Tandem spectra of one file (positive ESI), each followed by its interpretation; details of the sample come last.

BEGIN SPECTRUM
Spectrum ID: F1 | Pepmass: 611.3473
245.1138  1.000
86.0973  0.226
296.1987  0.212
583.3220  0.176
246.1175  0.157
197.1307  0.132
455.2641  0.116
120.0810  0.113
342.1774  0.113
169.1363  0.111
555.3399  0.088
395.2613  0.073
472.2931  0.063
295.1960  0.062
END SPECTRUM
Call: Small ions: 120.0810 C8H10N+, 86.0973 C5H12N+. tR 3.2 min.

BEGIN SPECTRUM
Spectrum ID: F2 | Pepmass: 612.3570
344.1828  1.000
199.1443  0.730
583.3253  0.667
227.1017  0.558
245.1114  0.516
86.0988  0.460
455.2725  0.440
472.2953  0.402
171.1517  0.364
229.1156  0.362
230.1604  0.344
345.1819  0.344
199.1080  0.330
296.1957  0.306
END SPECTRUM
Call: Unknown. tR 3.3 min.

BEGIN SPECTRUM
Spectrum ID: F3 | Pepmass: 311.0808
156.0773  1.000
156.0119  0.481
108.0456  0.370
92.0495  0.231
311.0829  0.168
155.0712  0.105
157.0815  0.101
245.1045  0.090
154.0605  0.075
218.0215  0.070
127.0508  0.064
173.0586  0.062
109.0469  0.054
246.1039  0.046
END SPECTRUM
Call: Likely Sulfadimethoxine, COc1cc(NS(=O)(=O)c2ccc(N)cc2)nc(OC)n1 (C12H14N4O4S, [M+H]+). Class: Benzene and substituted derivatives. (p = 0.78). tR 3.3 min.
Structure candidates for C12H14N4O4S [M+H]+, most likely first: Sulfadimethoxine, COc1cc(NS(=O)(=O)c2ccc(N)cc2)nc(OC)n1 0.78; sulphamoprine, COc1cc(OC)nc(NS(=O)(=O)c2ccc(N)cc2)n1 0.09; Sulfadoxine, COc1ncnc(NS(=O)(=O)c2ccc(N)cc2)c1OC 0.05; something else 0.08
Annotated peaks: 92.0495 C6H6N+ (piece *c1ccc(N)cc1); 127.0508 C5H7N2O2+ (C7H8N2O2S lost); 154.0605 C6H8N3O2+ (piece *Nc1cc(OC)nc(OC)n1); 155.0712 C8H11O3+ (C4H4N4OS lost); 156.0119 C6H6NO2S+ (piece *S(=O)(=O)c1ccc(N)cc1); 156.0773 C6H10N3O2+ (piece *Nc1cc(OC)nc(OC)n1); 245.1045 C12H13N4O2+ (H2O2S lost); 311.0829 C12H15N4O4S+ (precursor)

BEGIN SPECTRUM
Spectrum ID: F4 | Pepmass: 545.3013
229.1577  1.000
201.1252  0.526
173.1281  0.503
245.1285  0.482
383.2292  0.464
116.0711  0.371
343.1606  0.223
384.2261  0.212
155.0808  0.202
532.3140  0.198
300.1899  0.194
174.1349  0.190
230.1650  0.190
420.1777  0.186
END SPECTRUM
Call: Small ions: 116.0711 C5H10NO2+. tR 3.4 min.

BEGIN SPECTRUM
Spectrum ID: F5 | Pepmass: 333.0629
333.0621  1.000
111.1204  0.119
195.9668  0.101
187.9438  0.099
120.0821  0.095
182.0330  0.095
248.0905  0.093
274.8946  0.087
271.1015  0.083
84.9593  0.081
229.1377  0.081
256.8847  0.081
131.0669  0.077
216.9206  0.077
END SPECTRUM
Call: Ion formula C12H14N4NaO4S+; adduct and structure open. This ion alone may not settle the call. tR 3.4 min.

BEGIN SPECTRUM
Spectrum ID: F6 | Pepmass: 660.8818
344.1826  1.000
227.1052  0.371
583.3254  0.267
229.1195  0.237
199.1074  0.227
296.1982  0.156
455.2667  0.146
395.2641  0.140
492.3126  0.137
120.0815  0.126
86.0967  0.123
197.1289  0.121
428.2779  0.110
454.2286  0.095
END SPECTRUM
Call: Small ions: 120.0815 C8H10N+, 86.0967 C5H12N+. tR 3.4 min.

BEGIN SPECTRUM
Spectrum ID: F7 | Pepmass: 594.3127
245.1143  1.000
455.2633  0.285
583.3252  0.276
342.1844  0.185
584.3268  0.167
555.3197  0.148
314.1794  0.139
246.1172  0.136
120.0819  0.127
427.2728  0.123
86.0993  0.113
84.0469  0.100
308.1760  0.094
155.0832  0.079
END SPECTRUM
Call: No annotation. tR 3.4 min.

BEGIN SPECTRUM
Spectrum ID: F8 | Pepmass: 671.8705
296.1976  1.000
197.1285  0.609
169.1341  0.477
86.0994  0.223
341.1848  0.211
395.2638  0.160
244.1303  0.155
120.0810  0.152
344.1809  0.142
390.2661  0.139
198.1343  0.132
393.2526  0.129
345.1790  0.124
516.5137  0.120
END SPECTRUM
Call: Small ions: 169.1341 C9H17N2O+, 120.0810 C8H10N+. tR 3.4 min.

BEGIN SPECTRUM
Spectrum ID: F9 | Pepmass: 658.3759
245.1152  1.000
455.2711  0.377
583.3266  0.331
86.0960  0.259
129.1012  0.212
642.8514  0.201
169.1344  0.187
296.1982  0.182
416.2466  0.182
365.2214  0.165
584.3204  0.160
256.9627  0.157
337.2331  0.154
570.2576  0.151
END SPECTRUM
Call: Small ions: 169.1344 C9H17N2O+, 86.0960 C5H12N+. tR 3.6 min.

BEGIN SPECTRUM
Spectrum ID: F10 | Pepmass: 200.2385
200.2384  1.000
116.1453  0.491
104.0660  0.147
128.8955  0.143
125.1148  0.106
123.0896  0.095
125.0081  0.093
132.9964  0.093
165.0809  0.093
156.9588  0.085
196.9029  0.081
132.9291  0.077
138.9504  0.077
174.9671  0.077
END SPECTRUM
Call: Ion formula C13H30N+; adduct and structure open. A better scan would help confirm this. tR 3.8 min.

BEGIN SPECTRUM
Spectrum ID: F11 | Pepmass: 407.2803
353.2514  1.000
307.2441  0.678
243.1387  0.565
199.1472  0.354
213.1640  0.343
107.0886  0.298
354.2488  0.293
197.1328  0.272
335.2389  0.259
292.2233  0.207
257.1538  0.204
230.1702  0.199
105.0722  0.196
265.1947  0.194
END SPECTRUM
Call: Ion formula C24H39O5+; adduct and structure open. tR 4.4 min.

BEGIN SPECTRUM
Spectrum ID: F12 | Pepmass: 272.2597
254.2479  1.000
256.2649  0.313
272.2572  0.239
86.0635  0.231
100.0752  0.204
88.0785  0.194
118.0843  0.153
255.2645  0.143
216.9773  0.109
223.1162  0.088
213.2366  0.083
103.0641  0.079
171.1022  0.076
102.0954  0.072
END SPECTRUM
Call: Ion formula probably C16H34NO2+. (p = 0.84). tR 4.5 min.
Annotated peaks: 100.0752 C5H10NO+ (C11H24O lost); 254.2479 C16H32NO+ (H2O lost); 272.2572 C16H34NO2+ (precursor)

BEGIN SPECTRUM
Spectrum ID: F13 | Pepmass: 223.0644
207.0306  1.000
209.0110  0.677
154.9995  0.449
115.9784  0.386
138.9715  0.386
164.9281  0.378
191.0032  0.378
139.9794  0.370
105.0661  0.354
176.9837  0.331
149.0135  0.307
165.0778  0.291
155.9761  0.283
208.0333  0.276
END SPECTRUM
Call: Ion formula probably C9H19S3+. A better scan would help confirm this. Some main peaks are unassigned, so the spectrum may be mixed. tR 4.5 min.

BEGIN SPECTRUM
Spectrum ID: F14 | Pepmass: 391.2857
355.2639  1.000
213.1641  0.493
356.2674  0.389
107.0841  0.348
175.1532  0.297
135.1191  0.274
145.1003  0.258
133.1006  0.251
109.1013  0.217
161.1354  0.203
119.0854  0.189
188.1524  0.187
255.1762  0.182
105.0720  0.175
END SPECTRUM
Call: Ion formula C24H39O4+; adduct and structure open. tR 4.8 min.

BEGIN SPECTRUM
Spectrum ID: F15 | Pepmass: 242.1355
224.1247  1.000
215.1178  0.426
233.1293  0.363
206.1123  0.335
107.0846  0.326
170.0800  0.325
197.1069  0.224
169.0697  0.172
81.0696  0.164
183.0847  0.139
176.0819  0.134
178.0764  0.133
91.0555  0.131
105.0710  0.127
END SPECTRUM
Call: Neutral losses: H2O to 224.1247. tR 4.9 min.

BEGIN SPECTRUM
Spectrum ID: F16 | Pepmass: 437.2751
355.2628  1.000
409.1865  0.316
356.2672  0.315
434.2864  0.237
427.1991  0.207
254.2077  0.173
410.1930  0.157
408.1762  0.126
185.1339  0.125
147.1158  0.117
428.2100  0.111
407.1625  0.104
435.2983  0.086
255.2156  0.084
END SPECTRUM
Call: Ion formula probably C25H41O4S+. A better scan would help confirm this. Some main peaks are unassigned, so the spectrum may be mixed. tR 4.9 min.

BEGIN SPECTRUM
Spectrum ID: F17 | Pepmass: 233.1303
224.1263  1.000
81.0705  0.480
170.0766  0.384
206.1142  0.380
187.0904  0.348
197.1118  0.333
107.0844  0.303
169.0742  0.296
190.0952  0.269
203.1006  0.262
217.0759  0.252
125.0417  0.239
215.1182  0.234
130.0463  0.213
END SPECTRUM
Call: Small ions: 81.0705 C6H9+. tR 4.9 min.

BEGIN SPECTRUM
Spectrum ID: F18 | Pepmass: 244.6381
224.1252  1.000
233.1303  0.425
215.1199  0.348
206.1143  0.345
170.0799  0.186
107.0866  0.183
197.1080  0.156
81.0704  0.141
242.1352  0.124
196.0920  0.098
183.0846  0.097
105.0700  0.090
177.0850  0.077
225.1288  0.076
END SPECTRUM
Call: No annotation. tR 4.9 min.

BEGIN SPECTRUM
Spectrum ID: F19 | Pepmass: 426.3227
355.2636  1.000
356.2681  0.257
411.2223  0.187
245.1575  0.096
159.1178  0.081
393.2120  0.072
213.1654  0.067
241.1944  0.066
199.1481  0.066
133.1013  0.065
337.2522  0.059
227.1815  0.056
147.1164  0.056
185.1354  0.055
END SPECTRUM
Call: Tentatively cholic acid, CC(CCC(=O)O)C1CCC2C3C(O)CC4CC(O)CCC4(C)C3CC(O)C12C or a related isomer (C24H40O5, [M+NH4]+). This ion alone may not settle the call. (p = 0.61). tR 4.9 min.
Annotated peaks: 133.1013 C10H13+; 147.1164 C11H15+; 199.1481 C15H19+; 337.2522 C24H33O+ (H11NO4 lost); 355.2636 C24H35O2+ (H9NO3 lost)

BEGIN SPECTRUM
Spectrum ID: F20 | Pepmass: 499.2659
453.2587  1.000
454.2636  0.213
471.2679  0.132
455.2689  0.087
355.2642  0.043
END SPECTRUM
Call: Ion formula probably C29H39O7+. A better scan would help confirm this. tR 5.0 min.

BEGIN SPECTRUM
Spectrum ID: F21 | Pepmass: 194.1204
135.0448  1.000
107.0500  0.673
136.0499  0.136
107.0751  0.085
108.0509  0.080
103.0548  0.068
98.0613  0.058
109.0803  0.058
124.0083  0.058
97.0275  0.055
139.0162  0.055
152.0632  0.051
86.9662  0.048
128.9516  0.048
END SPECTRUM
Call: Unassigned. tR 5.0 min.

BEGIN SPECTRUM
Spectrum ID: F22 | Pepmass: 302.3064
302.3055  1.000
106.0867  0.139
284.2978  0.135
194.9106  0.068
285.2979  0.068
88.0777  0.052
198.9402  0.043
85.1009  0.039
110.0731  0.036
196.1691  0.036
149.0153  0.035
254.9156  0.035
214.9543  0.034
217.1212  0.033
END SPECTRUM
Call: Ion formula C18H40NO2+; adduct and structure open. tR 5.1 min.

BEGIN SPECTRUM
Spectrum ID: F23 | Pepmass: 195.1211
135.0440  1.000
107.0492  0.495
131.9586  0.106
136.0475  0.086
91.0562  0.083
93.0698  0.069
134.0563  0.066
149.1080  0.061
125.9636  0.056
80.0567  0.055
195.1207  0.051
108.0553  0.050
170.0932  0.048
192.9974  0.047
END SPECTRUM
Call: Ion formula C11H16NO2+; adduct and structure open. What was isolated is the M+1 isotope of that ion. (p = 0.97). tR 5.2 min.

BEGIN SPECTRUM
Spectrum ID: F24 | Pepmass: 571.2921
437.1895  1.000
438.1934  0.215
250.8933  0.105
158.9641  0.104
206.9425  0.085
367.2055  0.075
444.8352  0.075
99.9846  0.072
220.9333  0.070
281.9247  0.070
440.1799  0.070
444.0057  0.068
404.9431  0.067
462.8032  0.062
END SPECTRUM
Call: Ion formula probably C32H43O9+. A better scan would help confirm this. Some main peaks are unassigned, so the spectrum may be mixed. tR 5.5 min.

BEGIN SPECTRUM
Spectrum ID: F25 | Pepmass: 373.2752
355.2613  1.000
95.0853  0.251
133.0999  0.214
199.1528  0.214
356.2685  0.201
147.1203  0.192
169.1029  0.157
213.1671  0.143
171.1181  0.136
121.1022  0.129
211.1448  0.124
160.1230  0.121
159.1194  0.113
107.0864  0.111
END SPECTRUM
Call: Ion formula C24H37O3+; adduct and structure open. tR 5.6 min.

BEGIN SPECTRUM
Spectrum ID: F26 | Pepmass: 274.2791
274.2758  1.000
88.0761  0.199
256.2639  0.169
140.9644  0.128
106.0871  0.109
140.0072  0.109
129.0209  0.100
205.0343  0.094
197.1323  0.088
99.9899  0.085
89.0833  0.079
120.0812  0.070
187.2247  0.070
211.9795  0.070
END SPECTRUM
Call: Unknown. tR 5.7 min.

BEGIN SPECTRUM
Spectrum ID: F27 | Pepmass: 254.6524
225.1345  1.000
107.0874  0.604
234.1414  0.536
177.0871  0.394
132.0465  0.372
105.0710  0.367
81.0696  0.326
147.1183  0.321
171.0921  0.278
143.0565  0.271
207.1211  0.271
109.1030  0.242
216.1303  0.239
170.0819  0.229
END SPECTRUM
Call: Not annotated. tR 5.9 min.

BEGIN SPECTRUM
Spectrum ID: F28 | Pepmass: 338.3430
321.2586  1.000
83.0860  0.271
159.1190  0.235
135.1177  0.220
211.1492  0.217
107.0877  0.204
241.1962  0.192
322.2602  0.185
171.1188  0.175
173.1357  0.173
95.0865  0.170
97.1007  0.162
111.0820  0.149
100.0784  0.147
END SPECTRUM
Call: Ion formula C22H44NO+; adduct and structure open. A better scan would help confirm this. Some main peaks are unassigned, so the spectrum may be mixed. tR 5.9 min.

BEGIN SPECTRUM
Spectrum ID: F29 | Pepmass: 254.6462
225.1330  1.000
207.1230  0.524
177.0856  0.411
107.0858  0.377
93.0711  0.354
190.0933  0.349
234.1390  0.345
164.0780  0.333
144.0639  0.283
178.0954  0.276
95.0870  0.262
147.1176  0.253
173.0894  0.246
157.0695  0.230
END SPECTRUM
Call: No annotation. tR 5.9 min.

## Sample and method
MS platform: maXis
Study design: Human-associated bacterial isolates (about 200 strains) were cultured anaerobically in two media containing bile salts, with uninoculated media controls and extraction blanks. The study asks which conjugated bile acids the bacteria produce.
Extract: methanol
Strain: Parabacteroides johnsonii CL02T12C29
Medium: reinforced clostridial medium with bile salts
Run type: medium control
Time: 72 h anaerobic incubation
Method: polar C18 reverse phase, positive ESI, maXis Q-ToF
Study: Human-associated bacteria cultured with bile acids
